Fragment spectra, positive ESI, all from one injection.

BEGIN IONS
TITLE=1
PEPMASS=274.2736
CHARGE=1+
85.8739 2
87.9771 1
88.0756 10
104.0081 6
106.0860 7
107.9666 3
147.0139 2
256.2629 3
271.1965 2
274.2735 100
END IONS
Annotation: Small ions: 106.0860 C4H12NO2+, 88.0756 C4H10NO+. Formula: undetermined. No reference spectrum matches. It comes off at 729 s.

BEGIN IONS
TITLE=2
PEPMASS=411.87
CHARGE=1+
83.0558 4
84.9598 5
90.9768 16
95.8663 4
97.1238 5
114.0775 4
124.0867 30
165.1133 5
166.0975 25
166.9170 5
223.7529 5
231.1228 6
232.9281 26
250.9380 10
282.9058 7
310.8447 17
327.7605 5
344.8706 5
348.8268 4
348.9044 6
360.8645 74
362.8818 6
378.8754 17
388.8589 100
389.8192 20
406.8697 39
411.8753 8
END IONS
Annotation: Likely inorganic or metal-containing ion. (p = 0.80). It comes off at 790 s.

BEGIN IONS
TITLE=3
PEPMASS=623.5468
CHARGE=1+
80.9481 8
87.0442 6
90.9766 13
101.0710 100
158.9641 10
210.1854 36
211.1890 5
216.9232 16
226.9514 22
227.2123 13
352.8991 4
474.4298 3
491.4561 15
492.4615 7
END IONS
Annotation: Small ions: 101.0710 C4H9N2O+, 87.0442 C4H7O2+. Formula: undetermined. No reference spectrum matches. It comes off at 724 s.

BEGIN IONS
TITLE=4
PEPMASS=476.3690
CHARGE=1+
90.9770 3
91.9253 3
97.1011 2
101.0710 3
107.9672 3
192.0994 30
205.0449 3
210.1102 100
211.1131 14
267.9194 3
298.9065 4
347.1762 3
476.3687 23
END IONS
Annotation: Formula: undetermined. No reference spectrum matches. It comes off at 735 s.

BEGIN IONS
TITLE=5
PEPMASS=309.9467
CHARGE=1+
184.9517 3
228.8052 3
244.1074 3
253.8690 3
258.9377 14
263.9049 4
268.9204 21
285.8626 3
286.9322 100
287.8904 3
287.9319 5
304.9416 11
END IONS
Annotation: Likely inorganic or metal-containing ion. (p = 0.80). It comes off at 816 s.

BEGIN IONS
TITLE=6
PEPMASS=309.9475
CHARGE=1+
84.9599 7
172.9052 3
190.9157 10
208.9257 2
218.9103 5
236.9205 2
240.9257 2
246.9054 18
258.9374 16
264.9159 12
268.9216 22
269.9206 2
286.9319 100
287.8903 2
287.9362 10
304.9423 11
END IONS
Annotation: Likely inorganic or metal-containing ion. (p = 0.80). It comes off at 793 s.

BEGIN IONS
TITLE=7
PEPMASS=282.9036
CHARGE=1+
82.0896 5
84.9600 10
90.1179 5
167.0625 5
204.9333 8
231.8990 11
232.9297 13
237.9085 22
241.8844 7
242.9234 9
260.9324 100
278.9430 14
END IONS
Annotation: Likely inorganic or metal-containing ion. (p = 0.80). It comes off at 801 s.

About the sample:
Source given for the study: environmental samples
Mass spectrometer: Q Exactive
Preparation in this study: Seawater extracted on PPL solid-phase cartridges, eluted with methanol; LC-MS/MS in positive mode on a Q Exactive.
Sample metadata: method: positive mode; material: seawater dissolved organic matter; extract: PPL solid-phase extraction
Dataset: Marine DOM Hawaii K-Bay Survey
Accession: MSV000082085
